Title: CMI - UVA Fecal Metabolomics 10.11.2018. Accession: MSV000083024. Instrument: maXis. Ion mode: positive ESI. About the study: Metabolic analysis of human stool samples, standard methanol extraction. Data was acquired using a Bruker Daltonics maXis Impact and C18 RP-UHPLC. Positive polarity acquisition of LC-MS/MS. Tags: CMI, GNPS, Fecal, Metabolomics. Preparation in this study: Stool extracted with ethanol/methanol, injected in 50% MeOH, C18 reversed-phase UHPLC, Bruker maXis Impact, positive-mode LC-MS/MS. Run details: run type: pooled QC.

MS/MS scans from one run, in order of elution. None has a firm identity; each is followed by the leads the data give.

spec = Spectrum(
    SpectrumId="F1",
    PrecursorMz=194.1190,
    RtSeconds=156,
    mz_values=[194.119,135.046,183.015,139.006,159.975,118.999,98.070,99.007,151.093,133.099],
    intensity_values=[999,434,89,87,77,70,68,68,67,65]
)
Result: Ion formula C11H16NO2+; adduct and structure open. A better scan would help confirm this.

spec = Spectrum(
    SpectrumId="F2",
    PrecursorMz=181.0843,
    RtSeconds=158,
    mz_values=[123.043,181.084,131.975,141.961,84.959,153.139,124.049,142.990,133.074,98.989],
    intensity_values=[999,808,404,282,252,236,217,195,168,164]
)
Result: Formula: undetermined. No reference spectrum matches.

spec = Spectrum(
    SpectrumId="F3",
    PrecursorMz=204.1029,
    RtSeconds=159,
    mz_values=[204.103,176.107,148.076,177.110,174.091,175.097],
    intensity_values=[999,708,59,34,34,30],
    label=["C12H14NO2+ precursor","C11H14NO+ (loss of CO)","C9H10NO+ (loss of C3H4O)","","C11H12NO+ (loss of CH2O)",""]
)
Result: Likely formula C12H13NO2 ([M+H]+, ion C12H14NO2+). Class: Indoles and derivatives. Estimated probability 0.83.
Ranked candidates for C12H13NO2 [M+H]+: 0.37 1-ethyl-5-hydroxy-2-methylindole-3-carbaldehyde, CCn1c(C)c(C=O)c2cc(O)ccc21; 0.63 none of these

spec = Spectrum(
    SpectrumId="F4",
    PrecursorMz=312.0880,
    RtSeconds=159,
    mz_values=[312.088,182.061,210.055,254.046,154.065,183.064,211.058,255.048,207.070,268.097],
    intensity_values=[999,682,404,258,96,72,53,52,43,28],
    label=["C17H14NO5+ precursor","C12H8NO+ (loss of C5H6O4)","C13H8NO2+ (loss of C4H6O3)","C14H8NO4+ (loss of C3H6O)","C11H8N+ (loss of C6H6O5)","","","","","C16H14NO3+ (loss of CO2)"]
)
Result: Best ion formula, uncertain: C17H14NO5+. A better scan would help confirm this. Estimated probability 0.78.

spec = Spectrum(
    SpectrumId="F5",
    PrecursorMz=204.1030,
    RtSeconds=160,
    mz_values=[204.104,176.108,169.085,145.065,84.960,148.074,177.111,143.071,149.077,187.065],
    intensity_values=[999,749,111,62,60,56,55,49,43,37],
    label=["C12H14NO2+ precursor","C11H14NO+ (loss of CO)","","C10H9O+ (loss of C2H5NO)","","","","","",""]
)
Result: Likely formula C12H13NO2 ([M+H]+, ion C12H14NO2+). Estimated probability 0.81.
Ranked candidates for C12H13NO2 [M+H]+: 0.13 2,5-dimethyl-3,7-dihydro-2H-furo[2,3-f]indol-6-one, CC1Cc2cc3c(cc2O1)CC(=O)N3C; 0.03 1-ethyl-5,7-dimethylindole-2,3-dione, CCN1C(=O)C(=O)c2cc(C)cc(C)c21; 0.84 none of these

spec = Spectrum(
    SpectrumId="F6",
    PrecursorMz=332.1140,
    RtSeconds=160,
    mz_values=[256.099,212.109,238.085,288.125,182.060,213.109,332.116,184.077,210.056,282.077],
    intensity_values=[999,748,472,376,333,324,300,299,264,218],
    label=["C15H14NO3+ (loss of C2H4O3)","C14H14NO+ (loss of C3H4O5)","C12H14O5+•","C16H18NO4+ (loss of CO2)","C12H8NO+ (loss of C5H10O5)","","C17H18NO6+ precursor","C12H10NO+ (loss of C5H8O5)","C13H8NO2+ (loss of C4H10O4)","C16H12NO4+ (loss of CH6O2)"]
)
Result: Likely formula C17H17NO6 ([M+H]+, ion C17H18NO6+). Estimated probability 0.84.
Ranked candidates for C17H17NO6 [M+H]+: 0.14 COC(=O)c1ccccc1C1C(C(=O)O)=C(C)N=C(C)C1C(=O)O (in silico); 0.86 none of these

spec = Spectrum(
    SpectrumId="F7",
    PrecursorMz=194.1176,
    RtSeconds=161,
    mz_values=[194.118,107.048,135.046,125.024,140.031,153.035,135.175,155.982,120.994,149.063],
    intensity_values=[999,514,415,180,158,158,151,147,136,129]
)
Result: Best ion formula, uncertain: C11H16NO2+. Much of the strong signal is not assigned to this ion.

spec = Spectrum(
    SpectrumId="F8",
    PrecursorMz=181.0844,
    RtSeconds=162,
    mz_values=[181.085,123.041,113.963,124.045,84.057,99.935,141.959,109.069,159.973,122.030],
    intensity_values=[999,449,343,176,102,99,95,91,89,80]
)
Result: Best ion formula, uncertain: C8H14NaO3+. This ion alone may not settle the call.

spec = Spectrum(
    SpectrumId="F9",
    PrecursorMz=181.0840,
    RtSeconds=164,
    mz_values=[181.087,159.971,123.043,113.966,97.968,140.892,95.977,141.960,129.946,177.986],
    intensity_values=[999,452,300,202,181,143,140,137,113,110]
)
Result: Formula: undetermined. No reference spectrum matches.

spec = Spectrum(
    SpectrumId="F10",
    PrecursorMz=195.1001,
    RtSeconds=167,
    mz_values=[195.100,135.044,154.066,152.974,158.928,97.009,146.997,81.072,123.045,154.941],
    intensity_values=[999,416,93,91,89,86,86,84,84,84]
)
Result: Best ion formula, uncertain: C9H16NaO3+. A better scan would help confirm this.

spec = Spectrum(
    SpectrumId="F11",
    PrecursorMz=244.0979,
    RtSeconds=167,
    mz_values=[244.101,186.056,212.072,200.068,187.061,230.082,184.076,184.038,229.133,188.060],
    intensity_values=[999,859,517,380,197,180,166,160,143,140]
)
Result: Mass differences fit CH4O to 212.072, C2H4O2 to 184.076. Formula: undetermined. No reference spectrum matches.

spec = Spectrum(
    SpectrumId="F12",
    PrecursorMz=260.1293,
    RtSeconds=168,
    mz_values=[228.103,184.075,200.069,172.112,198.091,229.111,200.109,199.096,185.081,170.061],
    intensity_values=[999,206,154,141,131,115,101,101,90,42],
    label=["C14H14NO2+ (loss of CH4O)","C12H10NO+ (loss of C3H8O2)","C12H10NO2+ (loss of C3H8O)","C12H14N+ (loss of C3H4O3)","C13H12NO+ (loss of C2H6O2)","C14H15NO2+•","","","","C11H8NO+ (loss of C4H10O2)"]
)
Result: Likely formula C15H17NO3 ([M+H]+, ion C15H18NO3+). Estimated probability 0.89.

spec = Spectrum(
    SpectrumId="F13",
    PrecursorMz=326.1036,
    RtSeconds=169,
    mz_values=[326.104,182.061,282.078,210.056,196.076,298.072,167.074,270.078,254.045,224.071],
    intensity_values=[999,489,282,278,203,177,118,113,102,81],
    label=["C18H16NO5+ precursor","C12H8NO+ (loss of C6H8O4)","C16H12NO4+ (loss of C2H4O)","C13H8NO2+ (loss of C5H8O3)","C13H10NO+ (loss of C5H6O4)","C16H12NO5+ (loss of C2H4)","C12H9N+•","C15H12NO4+ (loss of C3H4O)","C14H8NO4+ (loss of C4H8O)","C14H10NO2+ (loss of C4H6O3)"]
)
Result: Likely formula C18H15NO5 ([M+H]+, ion C18H16NO5+). Estimated probability 0.73.

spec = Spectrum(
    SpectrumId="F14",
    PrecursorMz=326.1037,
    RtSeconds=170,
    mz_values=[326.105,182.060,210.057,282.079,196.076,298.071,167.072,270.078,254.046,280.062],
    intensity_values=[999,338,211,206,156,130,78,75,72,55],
    label=["C18H16NO5+ precursor","C12H8NO+ (loss of C6H8O4)","C13H8NO2+ (loss of C5H8O3)","","C13H10NO+ (loss of C5H6O4)","C16H12NO5+ (loss of C2H4)","C12H9N+•","C15H12NO4+ (loss of C3H4O)","C14H8NO4+ (loss of C4H8O)","C16H10NO4+ (loss of C2H6O)"]
)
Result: Likely formula C18H15NO5 ([M+H]+, ion C18H16NO5+). Estimated probability 0.72.

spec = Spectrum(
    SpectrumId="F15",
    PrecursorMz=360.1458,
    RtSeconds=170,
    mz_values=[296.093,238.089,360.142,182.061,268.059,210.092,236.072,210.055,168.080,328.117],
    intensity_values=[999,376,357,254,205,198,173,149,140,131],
    label=["C17H14NO4+ (loss of C2H8O2)","","C19H22NO6+ precursor","C12H8NO+ (loss of C7H14O5)","","C14H12NO+ (loss of C5H10O5)","","C13H8NO2+ (loss of C6H14O4)","C12H10N+ (loss of C7H12O6)","C18H18NO5+ (loss of CH4O)"]
)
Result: Likely formula C19H21NO6 ([M+H]+, ion C19H22NO6+). Estimated probability 0.88.
Ranked candidates for C19H21NO6 [M+H]+: 0.38 COC(=O)C1=C(C)NC(C)=C(C(=O)OC)C1c1ccc(C(=O)OC)cc1; 0.05 COCCCN1C(=O)C(=Cc2ccc3c(c2)OCO3)C(C(=O)OC)=C1C; 0.03 COC(=O)C1=C(C)NC(C)=C(C(=O)OC)C1c1ccccc1C(=O)OC; 0.54 none of these
